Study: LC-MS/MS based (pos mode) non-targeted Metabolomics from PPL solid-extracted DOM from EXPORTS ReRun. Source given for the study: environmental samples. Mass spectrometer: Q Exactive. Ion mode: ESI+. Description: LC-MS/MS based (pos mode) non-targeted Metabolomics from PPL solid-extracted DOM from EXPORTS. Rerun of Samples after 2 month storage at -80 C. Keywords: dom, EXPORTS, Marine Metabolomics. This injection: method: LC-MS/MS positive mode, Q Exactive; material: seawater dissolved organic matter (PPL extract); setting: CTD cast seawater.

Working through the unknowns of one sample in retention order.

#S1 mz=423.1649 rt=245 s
low | 95.0498 [C6H7O+]; 99.0443 [C5H7O2+]; 109.0653 [C7H9O+]; 119.0854 [C9H11+]; 121.0647 [C8H9O+]; 147.0805 [C10H11O+]; 157.1014 [C12H13+]; 159.0804 [C11H11O+]; 161.0958 [C11H13O+]; 163.0754 [C10H11O2+]; 173.0966 [C12H13O+]; 203.1056; 211.1118 [C15H15O+]; 213.0905; 213.1279 [C15H17O+]; 225.0903; 225.1273 [C16H17O+]; 227.1056; 239.1059; 243.1371; 253.1217; 257.1168; 271.0967 [C16H15O4+]; 295.1312; 313.1060; 341.1389 [C20H21O5+ loss of CH6O4]; 405.1632
mid | 83.0495 [C5H7O+]; 189.0908 [C12H13O2+]; 219.2490; 241.1223 [C16H17O2+]; 243.1017 [C15H15O3+]; 285.1128 [C17H17O4+]; 299.1288 [C18H19O4+]; 313.1437 [C19H21O4+]
high | 74.0970
Interpretation: Ion formula probably C21H27O9+.
Candidates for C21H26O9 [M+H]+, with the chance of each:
0.14 Piptocarphin a, C=C(C)C(=O)OC1CC(C)(O)C2(O)CCC(C)(C=C3OC(=O)C(COC(C)=O)=C31)O2
0.86 none of these

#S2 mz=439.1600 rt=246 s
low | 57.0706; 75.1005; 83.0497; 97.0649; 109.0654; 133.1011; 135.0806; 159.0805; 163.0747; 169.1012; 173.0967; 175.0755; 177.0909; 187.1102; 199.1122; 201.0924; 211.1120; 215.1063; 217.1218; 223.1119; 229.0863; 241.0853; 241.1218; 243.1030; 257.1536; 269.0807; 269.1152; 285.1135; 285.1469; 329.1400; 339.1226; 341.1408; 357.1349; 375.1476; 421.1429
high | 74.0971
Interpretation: Ion formula probably C21H27O10+. Some main peaks are unassigned, so the spectrum may be mixed.

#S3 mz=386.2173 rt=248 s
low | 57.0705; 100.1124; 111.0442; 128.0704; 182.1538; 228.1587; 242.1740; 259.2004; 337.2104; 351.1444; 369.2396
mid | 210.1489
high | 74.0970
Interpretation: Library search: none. Ranked ion formulas (unconfirmed): C19H32NO7+ (52% of fragment height). If C19H32NO7+: fragment formulas: 210.1489 C12H20NO2+, 182.1538 C11H20NO+, 111.0442 C6H7O2+, 57.0705 C4H9+.

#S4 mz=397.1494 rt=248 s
low | 83.0496 [C5H7O+]; 93.0697 [C7H9+]; 119.0857 [C9H11+]; 121.0648 [C8H9O+]; 123.0802 [C8H11O+]; 157.1012 [C12H13+]; 161.0960 [C11H13O+]; 171.1165 [C13H15+]; 175.0754 [C11H11O2+]; 175.1119 [C12H15O+]; 177.0904; 183.1166 [C14H15+]; 187.0755 [C12H11O2+]; 187.1114 [C13H15O+]; 189.0904; 199.0748; 203.1067 [C13H15O2+]; 213.0900; 215.0703 [C13H11O3+]; 217.1227 [C14H17O2+]; 227.1064 [C15H15O2+]; 229.1224 [C15H17O2+]; 231.1014 [C14H15O3+]; 241.1215; 255.1021 [C16H15O3+]; 273.1139 [C16H17O4+]; 301.1074 [C17H17O5+ loss of C2H8O4]; 305.1384 [C17H21O5+ loss of C2H4O4]; 361.1281 [C19H21O7+ loss of 2 H2O]; 379.1393 [C19H23O8+ loss of H2O]
mid | 173.0958 [C12H13O+]; 269.1162; 287.1268; 315.1213; 333.1340 [C18H21O6+ loss of CH2O2 + H2O]
high | 74.0970
Interpretation: C19H25O9+; most likely C19H24O9 as [M+H]+. No structure assigned.

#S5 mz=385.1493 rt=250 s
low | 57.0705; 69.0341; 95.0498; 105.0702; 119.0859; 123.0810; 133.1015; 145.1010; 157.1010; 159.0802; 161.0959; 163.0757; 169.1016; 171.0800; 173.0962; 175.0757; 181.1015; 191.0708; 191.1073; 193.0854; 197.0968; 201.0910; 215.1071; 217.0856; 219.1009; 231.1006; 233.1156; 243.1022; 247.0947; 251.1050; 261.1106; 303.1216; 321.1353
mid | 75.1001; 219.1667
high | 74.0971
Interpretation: Ion formula probably C18H25O9+. Some main peaks are unassigned, so the spectrum may be mixed.

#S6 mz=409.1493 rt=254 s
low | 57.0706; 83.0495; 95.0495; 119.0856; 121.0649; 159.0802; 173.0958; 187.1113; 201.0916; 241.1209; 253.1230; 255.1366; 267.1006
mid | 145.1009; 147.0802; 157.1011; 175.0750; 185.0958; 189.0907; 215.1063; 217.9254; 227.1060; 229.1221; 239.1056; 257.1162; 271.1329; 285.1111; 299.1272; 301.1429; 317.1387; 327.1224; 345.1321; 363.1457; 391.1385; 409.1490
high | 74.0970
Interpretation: C20H25O9+; most likely C20H24O9 as [M+H]+. No structure assigned.

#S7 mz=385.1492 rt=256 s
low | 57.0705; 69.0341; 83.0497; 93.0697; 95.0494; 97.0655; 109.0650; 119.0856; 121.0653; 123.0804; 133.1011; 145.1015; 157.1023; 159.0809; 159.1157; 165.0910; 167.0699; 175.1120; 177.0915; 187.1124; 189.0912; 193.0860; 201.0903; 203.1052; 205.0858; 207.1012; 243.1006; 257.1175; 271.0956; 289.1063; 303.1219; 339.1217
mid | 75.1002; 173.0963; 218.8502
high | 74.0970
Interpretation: Composition C18H25O9+; not identified further. A better scan would help confirm this.

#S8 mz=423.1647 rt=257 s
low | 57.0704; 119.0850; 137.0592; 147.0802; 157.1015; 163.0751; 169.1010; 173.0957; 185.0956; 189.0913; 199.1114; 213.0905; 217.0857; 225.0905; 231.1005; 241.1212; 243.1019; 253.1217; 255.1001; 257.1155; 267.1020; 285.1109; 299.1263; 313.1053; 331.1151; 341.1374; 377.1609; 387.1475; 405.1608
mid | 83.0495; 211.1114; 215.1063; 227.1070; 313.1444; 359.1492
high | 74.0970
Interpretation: Composition C21H27O9+; not identified further. A better scan would help confirm this.

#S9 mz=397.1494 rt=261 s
low | 57.0706 [C4H9+]; 75.1004; 83.0497 [C5H7O+]; 95.0862 [C7H11+]; 135.0802 [C9H11O+]; 137.0600 [C8H9O2+]; 147.0805 [C10H11O+]; 157.1014 [C12H13+]; 159.0808 [C11H11O+]; 175.1122 [C12H15O+]; 177.0913 [C11H13O2+]; 183.1162; 185.0962 [C13H13O+]; 187.1122 [C13H15O+]; 189.0918 [C12H13O2+]; 199.1113; 201.0910 [C13H13O2+]; 203.1060; 205.0863 [C12H13O3+]; 213.0914 [C14H13O2+]; 217.1223 [C14H17O2+]; 218.7841; 218.8109; 231.1015 [C14H15O3+]; 245.1171 [C15H17O3+]; 259.1320; 269.1171 [C17H17O3+]; 273.1125 [C16H17O4+]; 287.1281 [C17H19O4+]; 301.1064; 315.1218; 319.1190 [C17H19O6+ loss of C2H6O3]; 333.1345 [C18H21O6+ loss of CH2O2 + H2O]; 379.1442
mid | 173.0968 [C12H13O+]
high | 74.0970
Interpretation: C19H25O9+; most likely C19H24O9 as [M+H]+. No structure assigned.

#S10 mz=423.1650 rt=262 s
low | 57.0705 [C4H9+]; 83.0495 [C5H7O+]; 107.0859 [C8H11+]; 121.1020 [C9H13+]; 137.0595 [C8H9O2+]; 149.0969 [C10H13O+]; 157.1014 [C12H13+]; 159.0807 [C11H11O+]; 171.1171 [C13H15+]; 199.1118 [C14H15O+]; 201.0906 [C13H13O2+]; 211.1114 [C15H15O+]; 215.1069 [C14H15O2+]; 218.1791; 227.1066 [C15H15O2+]; 239.1076 [C16H15O2+]; 241.1223 [C16H17O2+]; 243.1008; 257.1167; 267.1008; 285.1117; 295.1332 [C19H19O3+]; 299.0906; 299.1272; 303.1214; 313.1439 [C19H21O4+]; 317.1379; 327.1222; 341.1381
mid | 173.0961 [C12H13O+]; 185.0967 [C13H13O+]; 218.2055; 225.1273 [C16H17O+]; 359.1478; 423.1704 [C21H27O9+ (precursor)]
high | 74.0971
Interpretation: Ion formula probably C21H27O9+.

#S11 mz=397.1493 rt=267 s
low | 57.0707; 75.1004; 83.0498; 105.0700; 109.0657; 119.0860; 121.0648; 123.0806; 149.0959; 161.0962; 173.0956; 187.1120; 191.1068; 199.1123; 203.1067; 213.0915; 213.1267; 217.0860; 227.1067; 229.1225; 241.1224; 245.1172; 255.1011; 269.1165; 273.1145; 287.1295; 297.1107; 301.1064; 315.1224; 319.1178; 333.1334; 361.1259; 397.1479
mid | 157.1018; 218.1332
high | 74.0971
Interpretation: C19H25O9+; most likely C19H24O9 as [M+H]+. No structure assigned. Some main peaks are unassigned, so the spectrum may be mixed.

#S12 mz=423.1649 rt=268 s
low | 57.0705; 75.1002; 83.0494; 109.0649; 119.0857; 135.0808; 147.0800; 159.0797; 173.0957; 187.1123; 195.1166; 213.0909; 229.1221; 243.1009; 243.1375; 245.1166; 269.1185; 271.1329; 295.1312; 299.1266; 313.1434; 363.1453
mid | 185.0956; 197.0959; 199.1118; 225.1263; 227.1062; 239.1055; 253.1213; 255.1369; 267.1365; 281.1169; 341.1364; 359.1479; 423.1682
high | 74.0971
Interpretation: Composition C21H27O9+; not identified further. A better scan would help confirm this.

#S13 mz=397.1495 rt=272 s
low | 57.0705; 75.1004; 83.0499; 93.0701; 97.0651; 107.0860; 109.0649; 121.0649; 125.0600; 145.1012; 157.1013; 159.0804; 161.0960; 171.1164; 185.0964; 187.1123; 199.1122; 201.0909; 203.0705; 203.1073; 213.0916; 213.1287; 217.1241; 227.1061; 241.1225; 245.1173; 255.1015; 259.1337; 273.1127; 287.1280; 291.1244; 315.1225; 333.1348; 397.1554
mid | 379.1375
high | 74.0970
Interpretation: C19H25O9+; most likely C19H24O9 as [M+H]+. No structure assigned.

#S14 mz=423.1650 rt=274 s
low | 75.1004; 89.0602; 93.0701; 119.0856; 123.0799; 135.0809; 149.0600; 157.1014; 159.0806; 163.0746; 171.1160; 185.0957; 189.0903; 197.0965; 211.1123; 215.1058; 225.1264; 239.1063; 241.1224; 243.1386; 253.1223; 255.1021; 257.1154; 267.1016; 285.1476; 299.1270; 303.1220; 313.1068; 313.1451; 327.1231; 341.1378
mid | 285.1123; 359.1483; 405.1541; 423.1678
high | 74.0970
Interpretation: Ion formula probably C21H27O9+.

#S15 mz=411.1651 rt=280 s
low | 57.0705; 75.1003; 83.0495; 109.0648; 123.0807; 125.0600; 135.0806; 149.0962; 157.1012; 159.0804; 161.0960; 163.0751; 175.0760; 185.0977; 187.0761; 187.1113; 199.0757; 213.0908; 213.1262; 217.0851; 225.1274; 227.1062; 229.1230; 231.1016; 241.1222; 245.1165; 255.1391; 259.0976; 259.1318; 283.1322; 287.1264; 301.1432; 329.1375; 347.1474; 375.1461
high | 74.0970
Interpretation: C20H27O9+; most likely C20H26O9 as [M+H]+. No structure assigned. Some main peaks are unassigned, so the spectrum may be mixed.

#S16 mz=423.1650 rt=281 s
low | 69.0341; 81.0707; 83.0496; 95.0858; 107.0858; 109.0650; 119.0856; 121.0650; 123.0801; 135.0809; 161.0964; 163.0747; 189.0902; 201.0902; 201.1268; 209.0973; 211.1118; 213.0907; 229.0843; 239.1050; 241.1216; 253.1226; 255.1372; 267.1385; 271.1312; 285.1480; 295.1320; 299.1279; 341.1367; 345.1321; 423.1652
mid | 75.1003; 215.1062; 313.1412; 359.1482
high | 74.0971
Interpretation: Composition C21H27O9+; not identified further. A better scan would help confirm this.
